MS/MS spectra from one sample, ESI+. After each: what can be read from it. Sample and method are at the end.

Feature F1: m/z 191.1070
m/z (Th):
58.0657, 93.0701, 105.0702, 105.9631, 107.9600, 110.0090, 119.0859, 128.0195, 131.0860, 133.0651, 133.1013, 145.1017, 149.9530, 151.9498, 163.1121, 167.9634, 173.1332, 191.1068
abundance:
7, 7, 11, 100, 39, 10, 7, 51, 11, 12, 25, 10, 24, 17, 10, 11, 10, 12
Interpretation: The ion is C12H15O2+. A better scan would help confirm this. Much of the strong signal is not assigned to this ion. RT = 3.3 min

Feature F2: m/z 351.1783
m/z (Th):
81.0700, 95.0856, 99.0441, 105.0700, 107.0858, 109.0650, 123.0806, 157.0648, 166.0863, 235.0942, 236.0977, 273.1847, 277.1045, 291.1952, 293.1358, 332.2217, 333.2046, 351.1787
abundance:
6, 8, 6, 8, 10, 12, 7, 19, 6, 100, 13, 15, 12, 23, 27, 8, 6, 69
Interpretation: C17H28NaO6+; most likely C17H28O6 as [M+Na]+. No structure assigned. RT = 3.3 min.
Peak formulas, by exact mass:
- 351.1787 C17H28NaO6+ precursor
- 293.1358 C14H22NaO5+ (loss of C3H6O)
- 277.1045 C13H18NaO5+ (loss of C4H10O)
- 235.0942 C11H16NaO4+
- 157.0648 C11H9O+
- 123.0806 C8H11O+
- 109.0650 C7H9O+
- 107.0858 C8H11+
- 105.0700 C8H9+
- 99.0441 C5H7O2+
- 95.0856 C7H11+
- 81.0700 C6H9+

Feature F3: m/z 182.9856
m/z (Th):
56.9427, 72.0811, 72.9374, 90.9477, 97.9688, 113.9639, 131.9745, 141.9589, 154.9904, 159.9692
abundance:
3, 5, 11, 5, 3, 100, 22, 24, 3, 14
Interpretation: Reads as inorganic or metal-containing ion. RT = 3.3 min

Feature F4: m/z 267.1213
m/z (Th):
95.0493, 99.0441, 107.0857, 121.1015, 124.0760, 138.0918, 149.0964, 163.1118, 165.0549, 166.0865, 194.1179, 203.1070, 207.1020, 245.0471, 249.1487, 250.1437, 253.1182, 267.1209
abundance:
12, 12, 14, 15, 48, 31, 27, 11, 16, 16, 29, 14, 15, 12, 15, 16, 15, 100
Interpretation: C12H20NaO5+; most likely C12H20O5 as [M+Na]+. No structure assigned. A better scan would help confirm this. RT = 3.3 min.
Peak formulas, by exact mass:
- 267.1209 C12H20NaO5+ precursor
- 207.1020 C12H15O3+ (loss of H5NaO2)
- 165.0549 C9H9O3+
- 163.1118 C11H15O+
- 149.0964 C10H13O+
- 121.1015 C9H13+
- 107.0857 C8H11+
- 99.0441 C5H7O2+
- 95.0493 C6H7O+

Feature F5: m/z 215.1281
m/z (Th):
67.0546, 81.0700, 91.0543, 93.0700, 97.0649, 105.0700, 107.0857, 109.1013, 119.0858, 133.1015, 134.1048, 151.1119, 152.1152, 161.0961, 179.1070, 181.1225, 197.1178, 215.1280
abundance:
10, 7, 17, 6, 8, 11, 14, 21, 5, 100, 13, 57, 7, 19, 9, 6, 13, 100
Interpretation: A weak lead: FA 11:2;O2, C11H18O4, [M+H]+. RT = 3.3 min.
Peak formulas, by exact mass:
- 215.1280 C11H19O4+ precursor
- 197.1178 C11H17O3+ (loss of H2O)
- 179.1070 C11H15O2+ (loss of 2 H2O)
- 161.0961 C11H13O+ (loss of 3 H2O)
- 151.1119 C10H15O+ (loss of CH2O2 + H2O)
- 133.1015 C10H13+ (loss of CH6O4)
- 119.0858 C9H11+ (loss of C2H8O4)
- 109.1013 C8H13+
- 107.0857 C8H11+
- 105.0700 C8H9+
- 97.0649 C6H9O+
- 93.0700 C7H9+
- 91.0543 C7H7+
- 81.0700 C6H9+
- 67.0546 C5H7+

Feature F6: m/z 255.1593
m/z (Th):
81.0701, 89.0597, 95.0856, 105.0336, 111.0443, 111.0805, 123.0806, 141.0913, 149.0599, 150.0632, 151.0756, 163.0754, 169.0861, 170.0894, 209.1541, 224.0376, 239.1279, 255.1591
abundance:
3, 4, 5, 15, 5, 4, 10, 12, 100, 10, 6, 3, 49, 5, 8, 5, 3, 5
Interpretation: C14H23O4+; most likely C14H22O4 as [M+H]+. No structure assigned. Much of the strong signal is not assigned to this ion. RT = 3.3 min

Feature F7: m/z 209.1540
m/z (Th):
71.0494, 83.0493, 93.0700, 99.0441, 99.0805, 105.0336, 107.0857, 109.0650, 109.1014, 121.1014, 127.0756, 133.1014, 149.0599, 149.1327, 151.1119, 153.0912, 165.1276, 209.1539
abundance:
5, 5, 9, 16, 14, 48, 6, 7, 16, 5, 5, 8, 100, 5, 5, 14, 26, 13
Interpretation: C13H21O2+; most likely C13H20O2 as [M+H]+. No structure assigned. RT = 3.3 min.
Peak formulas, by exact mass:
- 209.1539 C13H21O2+ precursor
- 165.1276 C11H17O+ (loss of C2H4O)
- 153.0912 C9H13O2+ (loss of C4H8)
- 151.1119 C10H15O+ (loss of C3H6O)
- 149.1327 C11H17+ (loss of C2H4O2)
- 133.1014 C10H13+ (loss of C3H8O2)
- 127.0756 C7H11O2+ (loss of C6H10)
- 121.1014 C9H13+ (loss of C4H8O2)
- 109.1014 C8H13+
- 109.0650 C7H9O+
- 107.0857 C8H11+
- 105.0336 C7H5O+
- 99.0805 C6H11O+
- 99.0441 C5H7O2+
- 93.0700 C7H9+
- 83.0493 C5H7O+
- 71.0494 C4H7O+

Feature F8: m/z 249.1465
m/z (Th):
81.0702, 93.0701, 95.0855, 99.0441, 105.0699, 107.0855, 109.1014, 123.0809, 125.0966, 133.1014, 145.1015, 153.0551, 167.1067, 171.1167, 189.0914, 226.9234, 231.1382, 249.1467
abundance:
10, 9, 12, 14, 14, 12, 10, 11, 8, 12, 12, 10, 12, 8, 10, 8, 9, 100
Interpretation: C13H22NaO3+; most likely C13H22O3 as [M+Na]+. No structure assigned. Another ion of the same compound would help confirm this. RT = 3.4 min.
Peak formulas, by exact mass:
- 249.1467 C13H22NaO3+ precursor
- 171.1167 C13H15+ (loss of H7NaO3)
- 167.1067 C10H15O2+ (loss of C3H7NaO)
- 145.1015 C11H13+
- 133.1014 C10H13+
- 125.0966 C8H13O+
- 123.0809 C8H11O+
- 109.1014 C8H13+
- 107.0855 C8H11+
- 105.0699 C8H9+
- 99.0441 C5H7O2+
- 95.0855 C7H11+
- 93.0701 C7H9+
- 81.0702 C6H9+

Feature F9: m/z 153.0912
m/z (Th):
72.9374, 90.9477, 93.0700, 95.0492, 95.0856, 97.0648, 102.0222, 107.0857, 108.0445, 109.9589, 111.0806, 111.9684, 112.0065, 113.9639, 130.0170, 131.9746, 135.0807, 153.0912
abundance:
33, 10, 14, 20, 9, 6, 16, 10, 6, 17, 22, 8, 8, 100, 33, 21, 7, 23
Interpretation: The ion is C9H13O2+. A better scan would help confirm this. Much of the strong signal is not assigned to this ion. RT = 3.4 min

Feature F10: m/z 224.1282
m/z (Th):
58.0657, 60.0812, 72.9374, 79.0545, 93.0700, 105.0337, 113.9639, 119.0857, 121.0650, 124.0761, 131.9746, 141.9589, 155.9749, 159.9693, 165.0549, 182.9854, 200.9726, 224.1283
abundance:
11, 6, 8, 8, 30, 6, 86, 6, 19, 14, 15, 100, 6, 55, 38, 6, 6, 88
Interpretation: The ion is C12H18NO3+. A better scan would help confirm this. Much of the strong signal is not assigned to this ion. RT = 3.4 min

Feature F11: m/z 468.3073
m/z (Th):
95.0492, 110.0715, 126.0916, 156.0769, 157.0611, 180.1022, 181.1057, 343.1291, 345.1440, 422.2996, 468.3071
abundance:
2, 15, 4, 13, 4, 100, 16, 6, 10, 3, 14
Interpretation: Tentative composition C24H42N3O6+. RT = 3.4 min.
Peak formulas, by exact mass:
- 468.3071 C24H42N3O6+ precursor
- 180.1022 C10H14NO2+
- 156.0769 C6H10N3O2+
- 110.0715 C5H8N3+
Chance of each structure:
- O=C1OCCCCCCCCOC(=O)C2CCCN2C(=O)CCCCC(=O)N2CCCC12 as [M+NH4]+ (0.10)
- O=C1CCCCC(=O)N2CCCC2C(=O)OCCCC=CCCCOC(=O)CCCCN1 as [M+NH4]+ (0.07)
- CCC(COC(=O)CCN1CC1C)(COC(=O)CCN1CC1C)COC(=O)CCN1CC1C as [M+H]+ (0.04)
- none of these (0.79)

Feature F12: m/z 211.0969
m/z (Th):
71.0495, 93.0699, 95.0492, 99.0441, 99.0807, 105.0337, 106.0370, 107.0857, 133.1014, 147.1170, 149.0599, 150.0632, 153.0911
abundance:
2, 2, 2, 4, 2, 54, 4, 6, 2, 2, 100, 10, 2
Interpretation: Tentatively 2-(2-Hydroxyethoxy)ethyl benzoate, O=C(OCCOCCO)c1ccccc1 or a related isomer (C11H14O4, [M+H]+). Likely class: Benzene and substituted derivatives. RT = 3.4 min.
Peak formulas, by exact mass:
- 149.0599 C9H9O2+ (loss of C2H6O2)
- 107.0857 C8H11+
- 105.0337 C7H5O+
Chance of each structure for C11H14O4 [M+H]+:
- 2-(2-Hydroxyethoxy)ethyl benzoate, O=C(OCCOCCO)c1ccccc1 (0.43)
- none of these (0.57)

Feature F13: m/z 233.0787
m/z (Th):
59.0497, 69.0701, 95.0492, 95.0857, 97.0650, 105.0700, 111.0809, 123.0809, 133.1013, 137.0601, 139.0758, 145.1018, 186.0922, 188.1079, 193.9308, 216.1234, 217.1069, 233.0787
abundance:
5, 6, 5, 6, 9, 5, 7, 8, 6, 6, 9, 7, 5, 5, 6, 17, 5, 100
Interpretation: Tentative composition C11H14NaO4+. RT = 3.4 min.
Peak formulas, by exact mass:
- 233.0787 C11H14NaO4+ precursor
- 139.0758 C8H11O2+ (loss of C3H3NaO2)
- 137.0601 C8H9O2+ (loss of C3H5NaO2)
- 123.0809 C8H11O+
- 111.0809 C7H11O+
- 105.0700 C8H9+
- 97.0650 C6H9O+
- 95.0857 C7H11+
- 95.0492 C6H7O+
- 69.0701 C5H9+
- 59.0497 C3H7O+
Chance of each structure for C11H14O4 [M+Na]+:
- Dimethyl carbate, COC(=O)C1C2C=CC(C2)C1C(=O)OC (0.32)
- none of these (0.68)

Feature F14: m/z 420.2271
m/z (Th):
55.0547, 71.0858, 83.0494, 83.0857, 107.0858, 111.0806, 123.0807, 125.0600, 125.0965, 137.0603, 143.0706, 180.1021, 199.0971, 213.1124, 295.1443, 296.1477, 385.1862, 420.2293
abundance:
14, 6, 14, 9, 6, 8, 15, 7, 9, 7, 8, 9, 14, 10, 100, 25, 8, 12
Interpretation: Tentative composition C25H30N3O3+. A better scan would help confirm this. RT = 3.4 min.
Peak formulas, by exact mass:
- 420.2293 C25H30N3O3+ precursor
- 295.1443 C18H19N2O2+
- 180.1021 C10H14NO2+
- 143.0706 C7H11O3+
- 137.0603 C8H9O2+
- 125.0965 C8H13O+
- 125.0600 C7H9O2+
- 123.0807 C8H11O+
- 111.0806 C7H11O+
- 107.0858 C8H11+
- 83.0857 C6H11+
- 83.0494 C5H7O+
- 71.0858 C5H11+
- 55.0547 C4H7+

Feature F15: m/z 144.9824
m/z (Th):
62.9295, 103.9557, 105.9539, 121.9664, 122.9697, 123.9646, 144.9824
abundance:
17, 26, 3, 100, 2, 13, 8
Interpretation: Reads as inorganic or metal-containing ion. RT = 3.4 min

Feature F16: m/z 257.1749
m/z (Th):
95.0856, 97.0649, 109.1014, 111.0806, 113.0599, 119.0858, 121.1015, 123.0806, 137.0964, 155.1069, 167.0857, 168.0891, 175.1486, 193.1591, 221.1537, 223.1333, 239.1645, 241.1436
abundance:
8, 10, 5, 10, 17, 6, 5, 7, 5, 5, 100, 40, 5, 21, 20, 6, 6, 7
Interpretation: The ion is C14H25O4+. Much of the strong signal is not assigned to this ion. RT = 3.5 min

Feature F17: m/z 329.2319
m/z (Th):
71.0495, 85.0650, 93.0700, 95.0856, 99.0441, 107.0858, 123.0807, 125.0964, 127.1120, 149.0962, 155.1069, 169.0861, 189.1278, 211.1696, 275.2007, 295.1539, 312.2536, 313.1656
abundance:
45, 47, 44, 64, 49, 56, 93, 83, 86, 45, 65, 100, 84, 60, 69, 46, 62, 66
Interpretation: C18H33O5+; most likely C18H32O5 as [M+H]+. No structure assigned. RT = 3.5 min.
Peak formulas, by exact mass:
- 275.2007 C18H27O2+ (loss of 3 H2O)
- 211.1696 C13H23O2+
- 169.0861 C9H13O3+
- 155.1069 C9H15O2+
- 149.0962 C10H13O+
- 127.1120 C8H15O+
- 125.0964 C8H13O+
- 123.0807 C8H11O+
- 107.0858 C8H11+
- 99.0441 C5H7O2+
- 95.0856 C7H11+
- 93.0700 C7H9+
- 85.0650 C5H9O+
- 71.0495 C4H7O+

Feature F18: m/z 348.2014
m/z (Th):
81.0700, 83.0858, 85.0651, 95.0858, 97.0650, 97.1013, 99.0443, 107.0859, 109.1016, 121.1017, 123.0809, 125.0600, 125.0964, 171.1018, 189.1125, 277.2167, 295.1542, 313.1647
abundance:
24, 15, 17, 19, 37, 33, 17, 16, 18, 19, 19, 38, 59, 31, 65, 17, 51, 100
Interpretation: Tentative composition C16H30NO7+. RT = 3.5 min.
Peak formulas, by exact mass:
- 313.1647 C16H25O6+ (loss of H2O + NH3)
- 295.1542 C16H23O5+ (loss of 2 H2O + NH3)
- 189.1125 C9H17O4+
- 171.1018 C9H15O3+
- 125.0964 C8H13O+
- 125.0600 C7H9O2+
- 123.0809 C8H11O+
- 121.1017 C9H13+
- 109.1016 C8H13+
- 107.0859 C8H11+
- 99.0443 C5H7O2+
- 97.1013 C7H13+
- 97.0650 C6H9O+
- 95.0858 C7H11+
- 85.0651 C5H9O+
- 83.0858 C6H11+
- 81.0700 C6H9+

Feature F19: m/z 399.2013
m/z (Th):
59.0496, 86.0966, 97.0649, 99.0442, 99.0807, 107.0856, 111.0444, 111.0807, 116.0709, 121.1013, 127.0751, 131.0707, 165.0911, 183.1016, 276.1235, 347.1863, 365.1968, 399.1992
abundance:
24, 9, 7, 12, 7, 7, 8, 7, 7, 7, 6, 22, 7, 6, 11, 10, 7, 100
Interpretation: Fragments with one fitting formula: 131.0707 C6H11O3+, 121.1013 C9H13+, 116.0709 C5H10NO2+, 111.0807 C7H11O+, 111.0444 C6H7O2+, 107.0856 C8H11+, 99.0807 C6H11O+, 99.0442 C5H7O2+, 97.0649 C6H9O+, 86.0966 C5H12N+, 59.0496 C3H7O+. Possible markers: 86.0966 (leucine or isoleucine immonium). RT = 3.5 min

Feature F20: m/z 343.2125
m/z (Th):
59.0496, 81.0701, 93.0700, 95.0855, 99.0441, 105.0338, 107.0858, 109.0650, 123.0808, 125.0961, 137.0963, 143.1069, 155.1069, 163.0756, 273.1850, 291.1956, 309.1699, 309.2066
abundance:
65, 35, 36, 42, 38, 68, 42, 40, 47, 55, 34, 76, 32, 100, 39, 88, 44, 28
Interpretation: Tentative composition C18H31O6+. A better scan would help confirm this. RT = 3.5 min.
Peak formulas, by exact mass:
- 309.1699 C17H25O5+ (loss of CH6O)
- 163.0756 C10H11O2+
- 155.1069 C9H15O2+
- 143.1069 C8H15O2+
- 137.0963 C9H13O+
- 125.0961 C8H13O+
- 123.0808 C8H11O+
- 109.0650 C7H9O+
- 107.0858 C8H11+
- 105.0338 C7H5O+
- 99.0441 C5H7O2+
- 95.0855 C7H11+
- 93.0700 C7H9+
- 81.0701 C6H9+
- 59.0496 C3H7O+

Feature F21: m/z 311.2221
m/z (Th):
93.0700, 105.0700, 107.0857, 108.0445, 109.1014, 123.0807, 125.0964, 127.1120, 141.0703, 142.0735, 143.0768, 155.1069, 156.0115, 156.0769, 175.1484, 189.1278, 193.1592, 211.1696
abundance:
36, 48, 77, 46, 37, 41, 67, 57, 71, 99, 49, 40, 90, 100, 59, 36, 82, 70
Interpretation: The ion is C18H31O4+. RT = 3.5 min.
Peak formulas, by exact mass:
- 211.1696 C13H23O2+
- 193.1592 C13H21O+
- 175.1484 C13H19+
- 155.1069 C9H15O2+
- 141.0703 C11H9+
- 127.1120 C8H15O+
- 125.0964 C8H13O+
- 123.0807 C8H11O+
- 109.1014 C8H13+
- 107.0857 C8H11+
- 105.0700 C8H9+
- 93.0700 C7H9+

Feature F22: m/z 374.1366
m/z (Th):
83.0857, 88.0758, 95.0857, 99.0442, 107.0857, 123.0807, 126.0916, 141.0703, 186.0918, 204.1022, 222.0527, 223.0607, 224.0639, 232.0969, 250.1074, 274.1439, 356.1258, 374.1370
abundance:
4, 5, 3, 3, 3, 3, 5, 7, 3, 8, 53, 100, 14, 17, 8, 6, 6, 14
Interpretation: Formula candidates: C16H25NO7P+ 0.84; C21H21NNaO4+ 0.13. Top candidate: [M+H]+ of C16H24NO7P. Under C16H25NO7P+: assigned ions: 356.1258 C16H23NO6P+, 274.1439 C16H20NO3+, 250.1074 C13H16NO4+, 232.0969 C13H14NO3+, 222.0527 C7H13NO5P+, 204.1022 C12H14NO2+, 141.0703 C11H9+, 126.0916 C7H12NO+, 88.0758 C4H10NO+. RT = 3.5 min

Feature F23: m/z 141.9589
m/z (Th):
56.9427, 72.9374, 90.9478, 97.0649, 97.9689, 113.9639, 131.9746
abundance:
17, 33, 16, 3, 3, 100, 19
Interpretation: Reads as inorganic or metal-containing ion. RT = 3.5 min

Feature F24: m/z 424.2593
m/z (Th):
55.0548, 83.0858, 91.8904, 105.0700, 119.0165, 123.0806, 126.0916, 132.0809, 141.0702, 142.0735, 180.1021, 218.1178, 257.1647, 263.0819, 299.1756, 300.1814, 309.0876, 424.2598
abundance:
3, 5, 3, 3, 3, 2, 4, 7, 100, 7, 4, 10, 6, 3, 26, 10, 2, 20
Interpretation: Fragments with one fitting formula: 141.0702 C11H9+, 132.0809 C9H10N+. Formula candidates: C25H34N3O3+ 0.37. RT = 3.6 min

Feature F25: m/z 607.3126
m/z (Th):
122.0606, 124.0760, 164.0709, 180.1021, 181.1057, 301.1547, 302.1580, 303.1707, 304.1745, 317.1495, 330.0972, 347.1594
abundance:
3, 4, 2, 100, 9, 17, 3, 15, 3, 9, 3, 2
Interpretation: C33H43N4O7+; most likely C33H42N4O7 as [M+H]+. No structure assigned. Likely class: Tetrapyrroles and derivatives. RT = 3.6 min.
Peak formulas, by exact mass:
- 317.1495 C17H21N2O4+
- 303.1707 C17H23N2O3+
- 301.1547 C17H21N2O3+
- 180.1021 C10H14NO2+
- 124.0760 C7H10NO+

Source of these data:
Organism: Homo sapiens
Instrument: Q Exactive
Study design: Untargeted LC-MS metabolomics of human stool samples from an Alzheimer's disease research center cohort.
Sample: material: stool
Study: U19 Stanford ADRC Samples
Tags: metabolomics, stool samples
